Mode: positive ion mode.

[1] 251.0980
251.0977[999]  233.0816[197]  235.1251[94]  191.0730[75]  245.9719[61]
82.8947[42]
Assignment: Best ion formula, uncertain: C10H16N2NaO4+. This scan alone may not settle the call. Retention time: 81 s.

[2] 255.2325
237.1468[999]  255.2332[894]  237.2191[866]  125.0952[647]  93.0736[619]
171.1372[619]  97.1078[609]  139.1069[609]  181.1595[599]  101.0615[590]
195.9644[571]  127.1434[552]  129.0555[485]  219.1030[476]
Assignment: Best ion formula, uncertain: C16H31O2+. Much of the strong signal is not assigned to this ion. Retention time: 116 s.

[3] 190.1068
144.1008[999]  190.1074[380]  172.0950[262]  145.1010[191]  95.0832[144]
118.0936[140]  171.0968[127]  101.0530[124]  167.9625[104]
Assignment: Composition C8H16NO4+; not identified further. This scan alone may not settle the call. Retention time: 124 s.

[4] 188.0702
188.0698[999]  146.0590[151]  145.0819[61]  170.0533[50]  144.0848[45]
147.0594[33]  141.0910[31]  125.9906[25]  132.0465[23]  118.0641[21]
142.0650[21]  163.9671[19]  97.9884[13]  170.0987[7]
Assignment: Composition C11H10NO2+; not identified further. Retention time: 83 s.

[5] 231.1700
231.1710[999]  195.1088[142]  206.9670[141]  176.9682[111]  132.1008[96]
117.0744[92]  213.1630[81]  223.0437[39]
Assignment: Composition C11H23N2O3+; not identified further. This scan alone may not settle the call. Retention time: 105 s.

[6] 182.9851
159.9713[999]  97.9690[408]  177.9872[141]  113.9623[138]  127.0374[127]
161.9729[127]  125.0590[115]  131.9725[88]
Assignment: Likely inorganic or metal-containing ion. Confidence 0.80. Retention time: 83 s.

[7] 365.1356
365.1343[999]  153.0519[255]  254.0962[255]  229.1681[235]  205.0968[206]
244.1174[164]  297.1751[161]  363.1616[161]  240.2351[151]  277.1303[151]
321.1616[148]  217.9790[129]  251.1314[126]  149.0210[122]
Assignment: Best ion formula, uncertain: C20H22NaO5+. Another ion of the same compound would help confirm this. Retention time: 80 s.

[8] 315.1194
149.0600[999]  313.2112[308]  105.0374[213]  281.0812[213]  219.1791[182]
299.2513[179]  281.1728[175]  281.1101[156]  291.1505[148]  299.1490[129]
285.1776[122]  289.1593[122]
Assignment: Best ion formula, uncertain: C18H19O5+. This scan alone may not settle the call. Much of the strong signal is not assigned to this ion. Retention time: 67 s.

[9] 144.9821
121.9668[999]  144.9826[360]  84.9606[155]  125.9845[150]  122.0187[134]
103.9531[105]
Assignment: Likely inorganic or metal-containing ion. Confidence 0.80. Retention time: 98 s.

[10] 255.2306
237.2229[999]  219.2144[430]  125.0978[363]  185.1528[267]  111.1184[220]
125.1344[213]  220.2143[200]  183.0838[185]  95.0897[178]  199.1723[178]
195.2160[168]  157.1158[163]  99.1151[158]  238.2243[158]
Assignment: Ion C16H31O2+, likely [M+H]+ of C16H30O2; structure open. Much of the strong signal is not assigned to this ion. Retention time: 69 s.

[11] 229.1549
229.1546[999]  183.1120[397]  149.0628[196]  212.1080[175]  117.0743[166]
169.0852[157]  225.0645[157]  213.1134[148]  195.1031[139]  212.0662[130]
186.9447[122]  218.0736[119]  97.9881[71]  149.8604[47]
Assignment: Best ion formula, uncertain: C11H21N2O3+. This scan alone may not settle the call. Retention time: 56 s.

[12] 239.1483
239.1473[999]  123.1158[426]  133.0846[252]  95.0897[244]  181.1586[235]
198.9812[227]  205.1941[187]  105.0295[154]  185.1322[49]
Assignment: Best ion formula, uncertain: C10H23O6+. This scan alone may not settle the call. Retention time: 107 s.

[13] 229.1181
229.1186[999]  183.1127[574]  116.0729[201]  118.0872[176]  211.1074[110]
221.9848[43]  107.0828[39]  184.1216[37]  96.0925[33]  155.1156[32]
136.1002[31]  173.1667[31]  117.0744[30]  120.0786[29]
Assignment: Ion C10H17N2O4+, likely [M+H]+ of C10H16N2O4; structure open. Class: Carboxylic acids and derivatives. Confidence 0.90. Retention time: 91 s.
Chance of each structure for C10H16N2O4 [M+H]+: Pyroglutamylvaline, CC(C)C(NC(=O)C1CCC(=O)N1)C(=O)O 0.30; 3-(3,6-dioxo-5-propan-2-ylpiperazin-2-yl)propanoic acid, CC(C)C1NC(=O)C(CCC(=O)O)NC1=O 0.11; none of these 0.59
Peak formulas, by exact mass: 229.1186 = precursor; 211.1074 = C10H15N2O3+ loss of H2O; 183.1127 = C9H15N2O2+ loss of CH2O2; 118.0872 = C5H12NO2+ loss of C5H5NO2

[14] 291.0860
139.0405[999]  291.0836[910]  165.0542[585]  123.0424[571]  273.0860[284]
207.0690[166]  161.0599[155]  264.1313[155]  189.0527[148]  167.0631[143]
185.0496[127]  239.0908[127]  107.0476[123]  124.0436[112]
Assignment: Composition C15H15O6+; not identified further. This scan alone may not settle the call. Retention time: 124 s.

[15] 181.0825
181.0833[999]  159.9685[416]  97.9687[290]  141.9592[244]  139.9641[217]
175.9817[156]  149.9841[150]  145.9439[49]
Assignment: Likely inorganic or metal-containing ion. This scan alone may not settle the call. Confidence 0.66. Retention time: 99 s.

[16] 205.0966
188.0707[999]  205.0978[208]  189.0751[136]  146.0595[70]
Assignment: [M+H]+ of C11H12N2O2, probably Tryptophan, NC(Cc1c[nH]c2ccccc12)C(=O)O. Class: Indoles and derivatives. Confidence 0.78. Retention time: 48 s.
Chance of each structure for C11H12N2O2 [M+H]+: Tryptophan, NC(Cc1c[nH]c2ccccc12)C(=O)O 0.78; none of these 0.22
Peak formulas, by exact mass: 205.0978 = precursor; 188.0707 = C11H10NO2+ loss of NH3; 146.0595 = C9H8NO+ loss of C2H5NO

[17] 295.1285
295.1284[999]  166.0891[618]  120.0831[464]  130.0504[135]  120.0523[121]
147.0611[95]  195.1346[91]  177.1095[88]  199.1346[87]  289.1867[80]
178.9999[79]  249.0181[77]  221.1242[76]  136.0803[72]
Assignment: Composition C14H19N2O5+; not identified further. Retention time: 115 s.

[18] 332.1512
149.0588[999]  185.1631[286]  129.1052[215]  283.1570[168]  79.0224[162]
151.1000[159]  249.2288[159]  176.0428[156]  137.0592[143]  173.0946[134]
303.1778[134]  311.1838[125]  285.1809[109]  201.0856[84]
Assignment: Best ion formula, uncertain: C18H22NO5+. This scan alone may not settle the call. Retention time: 103 s.

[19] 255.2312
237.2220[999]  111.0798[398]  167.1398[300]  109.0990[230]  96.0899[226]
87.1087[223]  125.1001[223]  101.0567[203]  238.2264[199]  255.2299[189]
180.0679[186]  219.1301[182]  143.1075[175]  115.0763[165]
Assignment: Ion C16H31O2+, likely [M+H]+ of C16H30O2; structure open. Much of the strong signal is not assigned to this ion. Retention time: 49 s.

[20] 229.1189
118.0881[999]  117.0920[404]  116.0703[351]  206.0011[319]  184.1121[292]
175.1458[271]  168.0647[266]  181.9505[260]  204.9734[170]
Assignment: Composition C10H17N2O4+; not identified further. This scan alone may not settle the call. Retention time: 54 s.

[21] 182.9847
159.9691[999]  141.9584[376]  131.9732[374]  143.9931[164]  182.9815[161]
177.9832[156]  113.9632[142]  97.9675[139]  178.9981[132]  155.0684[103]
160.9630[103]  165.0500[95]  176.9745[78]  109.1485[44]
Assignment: Likely inorganic or metal-containing ion. Confidence 0.80. Retention time: 48 s.

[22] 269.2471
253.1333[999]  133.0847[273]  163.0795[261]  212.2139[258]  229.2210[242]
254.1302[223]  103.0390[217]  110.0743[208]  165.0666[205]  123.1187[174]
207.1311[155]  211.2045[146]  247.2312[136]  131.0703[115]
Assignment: Best ion formula, uncertain: C17H33O2+. This scan alone may not settle the call. Much of the strong signal is not assigned to this ion. Retention time: 108 s.

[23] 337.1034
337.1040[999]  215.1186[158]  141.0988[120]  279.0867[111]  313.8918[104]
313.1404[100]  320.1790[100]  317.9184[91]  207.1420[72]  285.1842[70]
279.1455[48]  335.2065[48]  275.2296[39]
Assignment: Best ion formula, uncertain: C18H18NaO5+. Another ion of the same compound would help confirm this. Retention time: 50 s.

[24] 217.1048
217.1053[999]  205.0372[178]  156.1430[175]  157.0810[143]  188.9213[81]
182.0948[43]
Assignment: Best ion formula, uncertain: C6H13N6O3+. This scan alone may not settle the call. Retention time: 53 s.

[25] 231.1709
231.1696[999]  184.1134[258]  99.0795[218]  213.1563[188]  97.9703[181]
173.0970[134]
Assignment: Best ion formula, uncertain: C11H23N2O3+. This scan alone may not settle the call. Retention time: 66 s.

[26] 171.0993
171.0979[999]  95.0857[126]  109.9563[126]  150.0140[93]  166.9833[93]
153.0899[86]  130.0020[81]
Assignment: Best ion formula, uncertain: C7H16NaO3+. This scan alone may not settle the call. Retention time: 114 s.

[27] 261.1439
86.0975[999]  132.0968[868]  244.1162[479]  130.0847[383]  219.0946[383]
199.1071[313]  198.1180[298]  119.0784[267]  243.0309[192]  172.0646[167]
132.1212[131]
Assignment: Precursor loses NH3 to 244.1162. Fragments with one fitting formula: 86.0975 C5H12N+. Retention time: 83 s.

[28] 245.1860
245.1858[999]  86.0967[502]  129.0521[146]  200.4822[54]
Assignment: Ion C12H25N2O3+, likely [M+H]+ of C12H24N2O3; structure open. Class: Carboxylic acids and derivatives. This scan alone may not settle the call. Confidence 0.91. Retention time: 124 s.
Chance of each structure for C12H24N2O3 [M+H]+: Leucylleucine, CC(C)CC(N)C(=O)NC(CC(C)C)C(=O)O 0.31; H-Leu-Ile-OH, CCC(C)C(NC(=O)C(N)CC(C)C)C(=O)O 0.04; none of these 0.65
Peak formulas, by exact mass: 245.1858 = precursor; 86.0967 = C5H12N+ loss of C7H13NO3

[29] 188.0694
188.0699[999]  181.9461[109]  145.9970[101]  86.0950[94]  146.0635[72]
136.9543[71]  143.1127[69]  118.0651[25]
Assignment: Composition C11H10NO2+; not identified further. This scan alone may not settle the call. Retention time: 48 s.

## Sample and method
Source: Homo sapiens
Acquired on: maXis
Preparation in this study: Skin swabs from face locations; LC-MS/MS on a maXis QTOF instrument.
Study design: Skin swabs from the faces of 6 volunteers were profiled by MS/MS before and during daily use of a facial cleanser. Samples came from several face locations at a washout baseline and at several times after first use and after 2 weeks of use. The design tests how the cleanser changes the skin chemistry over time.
Run details: treatment: Colgate facial cleanser; time: day 14, 88 hours after use; material: facial skin swab
Project: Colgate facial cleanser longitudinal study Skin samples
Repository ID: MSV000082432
